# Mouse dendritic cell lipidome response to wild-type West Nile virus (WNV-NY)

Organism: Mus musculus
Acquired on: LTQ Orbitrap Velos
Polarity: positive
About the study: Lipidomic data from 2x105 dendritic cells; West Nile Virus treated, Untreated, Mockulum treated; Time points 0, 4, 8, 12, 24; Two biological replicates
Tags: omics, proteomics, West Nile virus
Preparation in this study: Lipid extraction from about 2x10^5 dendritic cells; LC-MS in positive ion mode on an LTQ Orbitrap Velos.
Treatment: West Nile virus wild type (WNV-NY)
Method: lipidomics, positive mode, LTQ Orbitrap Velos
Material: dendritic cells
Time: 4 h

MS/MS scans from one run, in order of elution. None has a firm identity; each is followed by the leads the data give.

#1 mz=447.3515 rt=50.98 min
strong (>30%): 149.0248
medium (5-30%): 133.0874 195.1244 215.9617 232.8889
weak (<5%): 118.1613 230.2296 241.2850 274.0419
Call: By mass alone: 133.0874 C6H13O3+. Ranked ion formulas (unconfirmed): C28H47O4+ (score 0.40, explains 49%).

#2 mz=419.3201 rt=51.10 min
strong (>30%): 149.0247 [C8H5O3+]
medium (5-30%): 342.7376
weak (<5%): 189.7863 334.8179 348.3013 361.1762 363.9969 398.6981 414.1215
Call: C26H43O4+; most likely C26H42O4 as [M+H]+. No structure assigned. Likely class: Benzene and substituted derivatives.
Structure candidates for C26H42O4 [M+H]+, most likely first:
  0.18 Diisononyl phthalate, CC(C)CCCCCCOC(=O)c1ccccc1C(=O)OCCCCCCC(C)C
  0.05 Octyl decyl phthalate, CCCCCCCCCCOC(=O)c1ccccc1C(=O)OCCCCCCCC
  0.04 2-O-(5-methylhexyl) 1-O-undecyl benzene-1,2-dicarboxylate, CCCCCCCCCCCOC(=O)c1ccccc1C(=O)OCCCCC(C)C
  0.03 Dinonyl phthalate, CCCCCCCCCOC(=O)c1ccccc1C(=O)OCCCCCCCCC
  0.03 1-O-dodecyl 2-O-(4-methylpentyl) benzene-1,2-dicarboxylate, CCCCCCCCCCCCOC(=O)c1ccccc1C(=O)OCCCC(C)C
  0.67 not listed

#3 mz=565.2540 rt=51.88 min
strong (>30%): 215.1450 [C15H19O+] 223.0541 [C11H12O3P+] 271.2083 [C19H27O+] 279.1171 [C15H20O3P+] 335.1807 [C19H28O3P+] 453.1271 [C21H27O7P2+] 509.1898 [C25H35O7P2+ loss of C4H8] 565.2532 [C29H43O7P2+ precursor]
medium (5-30%): 159.0820 [C11H11O+] 193.0431 213.1659 [C16H21+] 231.0815 [C10H16O4P+] 241.0646 [C11H14O4P+] 243.1770 [C17H23O+] 282.2826 297.1279 [C15H22O4P+] 310.3127 377.0952 [C15H23O7P2+] 397.0655 [C17H19O7P2+]
weak (<5%): 121.1025 [C9H13+] 299.3094 327.3396
Call: Best ion formula, uncertain: C29H43O7P2+.

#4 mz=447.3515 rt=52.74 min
strong (>30%): 149.0247 [C8H5O3+]
weak (<5%): 114.9253 133.0863 148.9924 167.0375 185.9823 196.1097 203.9710 227.1788 230.7998 235.1961 249.7232 272.2466 302.7412 355.7902 359.4296 381.3617
Call: C28H47O4+; most likely C28H46O4 as [M+H]+. No structure assigned. Likely class: Benzene and substituted derivatives.
Structure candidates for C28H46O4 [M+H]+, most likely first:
  0.11 bis(2-propylheptyl) benzene-1,2-dicarboxylate, CCCCCC(CCC)COC(=O)c1ccccc1C(=O)OCC(CCC)CCCCC
  0.09 Didecyl phthalate, CCCCCCCCCCOC(=O)c1ccccc1C(=O)OCCCCCCCCCC
  0.80 not listed

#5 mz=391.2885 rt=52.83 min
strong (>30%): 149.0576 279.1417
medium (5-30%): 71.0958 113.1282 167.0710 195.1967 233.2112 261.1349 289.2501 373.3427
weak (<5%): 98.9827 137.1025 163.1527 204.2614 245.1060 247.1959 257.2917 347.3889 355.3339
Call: Best ion formula, uncertain: C24H39O4+. Some main peaks are unassigned, so the spectrum may be mixed.

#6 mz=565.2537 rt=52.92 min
strong (>30%): 215.1455 [C15H19O+] 223.0540 [C11H12O3P+] 271.2086 [C19H27O+] 279.1172 [C15H20O3P+] 282.2821 335.1803 [C19H28O3P+] 453.1280 [C21H27O7P2+] 509.1900 [C25H35O7P2+ loss of C4H8] 565.2543 [C29H43O7P2+ precursor]
medium (5-30%): 159.0823 [C11H11O+] 175.0172 [C6H8O4P+] 213.1668 [C16H21+] 241.0641 [C11H14O4P+] 243.1773 [C17H23O+] 281.2988 297.1264 299.3078 309.3275 310.3138 327.3417 377.0951 [C15H23O7P2+] 397.0650 [C17H19O7P2+]
Call: Best ion formula, uncertain: C29H43O7P2+.

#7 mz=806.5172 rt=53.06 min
strong (>30%): 806.5148 [C48H69N3NaO6+ precursor]
medium (5-30%): 152.0081 [C3H3N3NaO3+] 370.1775 [C18H25N3NaO4+] 588.3462
weak (<5%): 184.0753 [C10H11NNaO+] 219.1763 [C15H23O+] 241.1586 [C15H22NaO+]
Call: Tentatively CC(C)Cc1cc(Cn2c(=O)n(Cc3cc(CC(C)C)c(O)c(C(C)(C)C)c3)c(=O)n(Cc3cc(CC(C)C)c(O)c(C(C)(C)C)c3)c2=O)cc(C(C)(C)C)c1O or a related isomer (C48H69N3O6, [M+Na]+). Likely class: Benzene and substituted derivatives.
Structure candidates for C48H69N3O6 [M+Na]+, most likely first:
  0.30 Irganox 3114, CC(C)(C)c1cc(Cn2c(=O)n(Cc3cc(C(C)(C)C)c(O)c(C(C)(C)C)c3)c(=O)n(Cc3cc(C(C)(C)C)c(O)c(C(C)(C)C)c3)c2=O)cc(C(C)(C)C)c1O
  0.03 CC(C)Cc1cc(Cn2c(=O)n(Cc3cc(CC(C)C)c(O)c(C(C)(C)C)c3)c(=O)n(Cc3cc(CC(C)C)c(O)c(C(C)(C)C)c3)c2=O)cc(C(C)(C)C)c1O
  0.67 not listed

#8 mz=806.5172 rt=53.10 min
strong (>30%): 370.1605 588.3298 [C38H45NaO4+•]
medium (5-30%): 241.1357 [C15H17N2O+] 371.1614 589.3463 [C37H46N2NaO3+]
weak (<5%): 788.8307
Call: C48H69N3NaO6+; most likely C48H69N3O6 as [M+Na]+. No structure assigned. This scan alone may not settle the call.
Structure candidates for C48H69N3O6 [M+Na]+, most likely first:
  0.30 Irganox 3114, CC(C)(C)c1cc(Cn2c(=O)n(Cc3cc(C(C)(C)C)c(O)c(C(C)(C)C)c3)c(=O)n(Cc3cc(C(C)(C)C)c(O)c(C(C)(C)C)c3)c2=O)cc(C(C)(C)C)c1O
  0.70 not listed
